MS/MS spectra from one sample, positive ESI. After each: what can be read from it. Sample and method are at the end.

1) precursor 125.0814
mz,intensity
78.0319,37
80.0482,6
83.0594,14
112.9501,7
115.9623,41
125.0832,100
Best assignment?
Ion formula probably C5H9N4+. This scan alone may not settle the call. tR 11.4 min.

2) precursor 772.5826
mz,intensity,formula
93.0710,3,
124.9976,3,
184.0718,100,C5H15NO4P+
185.0750,5,
203.1801,2,
385.2753,9,
390.2793,3,
627.5251,5,
628.5447,7,
629.5517,4,
635.5388,2,
768.6063,3,
769.5847,6,
770.6082,8,
772.5884,19,
Best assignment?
Ion formula probably C43H83NO8P+. (p = 0.86). tR 11.3 min.

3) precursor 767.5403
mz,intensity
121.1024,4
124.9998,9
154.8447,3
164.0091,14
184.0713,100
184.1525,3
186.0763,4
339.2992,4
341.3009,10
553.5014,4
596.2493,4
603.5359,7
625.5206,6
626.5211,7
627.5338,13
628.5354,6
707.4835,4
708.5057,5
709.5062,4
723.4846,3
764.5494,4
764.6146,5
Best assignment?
Ion formula probably C43H77NO8P+. The selected precursor is its M+1 isotope peak. (p = 0.87). tR 11.4 min.

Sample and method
Organism: Mus musculus
Acquired on: maXis
Data set: CalTech murine model autism study
Accession: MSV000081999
